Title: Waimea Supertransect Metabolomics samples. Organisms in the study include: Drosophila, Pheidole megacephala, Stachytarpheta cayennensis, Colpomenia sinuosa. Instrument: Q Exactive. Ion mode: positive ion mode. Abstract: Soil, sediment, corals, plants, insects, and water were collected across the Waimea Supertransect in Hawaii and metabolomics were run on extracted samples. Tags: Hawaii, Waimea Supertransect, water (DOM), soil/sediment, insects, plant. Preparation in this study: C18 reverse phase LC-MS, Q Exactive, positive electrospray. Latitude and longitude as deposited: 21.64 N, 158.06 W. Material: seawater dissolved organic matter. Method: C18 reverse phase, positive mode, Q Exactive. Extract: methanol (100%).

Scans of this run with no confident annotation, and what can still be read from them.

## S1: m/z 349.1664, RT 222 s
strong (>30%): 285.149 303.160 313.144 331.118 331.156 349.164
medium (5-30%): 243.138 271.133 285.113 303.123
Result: C19H25O6+; most likely C19H24O6 as [M+H]+. No structure assigned. Confidence 0.87.
Fragment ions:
- m/z 349.164 C19H25O6+ precursor
- m/z 331.156 C19H23O5+ (loss of H2O)
- m/z 313.144 C19H21O4+ (loss of 2 H2O)
- m/z 303.160 C18H23O4+ (loss of CH2O2)
- m/z 303.123 C17H19O5+ (loss of C2H6O)
- m/z 285.149 C18H21O3+ (loss of CH2O2 + H2O)
- m/z 285.113 C17H17O4+ (loss of C2H8O2)
- m/z 271.133 C17H19O3+ (loss of C2H6O3)
- m/z 243.138 C16H19O2+

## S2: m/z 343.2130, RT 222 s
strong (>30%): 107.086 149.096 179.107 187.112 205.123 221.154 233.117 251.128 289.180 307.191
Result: C18H31O6+; most likely C18H30O6 as [M+H]+. No structure assigned. Confidence 0.91.
Fragment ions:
- m/z 307.191 C18H27O4+ (loss of 2 H2O)
- m/z 289.180 C18H25O3+ (loss of 3 H2O)
- m/z 221.154 C14H21O2+
- m/z 187.112 C13H15O+
- m/z 179.107 C11H15O2+
- m/z 149.096 C10H13O+
- m/z 107.086 C8H11+

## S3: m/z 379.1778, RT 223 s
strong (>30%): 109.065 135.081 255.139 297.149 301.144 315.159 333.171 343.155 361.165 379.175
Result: Best ion formula, uncertain: C20H27O7+. Confidence 0.79.
Fragment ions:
- m/z 379.175 C20H27O7+ precursor
- m/z 361.165 C20H25O6+ (loss of H2O)
- m/z 343.155 C20H23O5+ (loss of 2 H2O)
- m/z 333.171 C19H25O5+ (loss of CH2O2)
- m/z 315.159 C19H23O4+ (loss of CH2O2 + H2O)
- m/z 301.144 C18H21O4+ (loss of C2H6O3)
- m/z 297.149 C19H21O3+ (loss of CH6O4)
- m/z 255.139 C17H19O2+
- m/z 135.081 C9H11O+
- m/z 109.065 C7H9O+
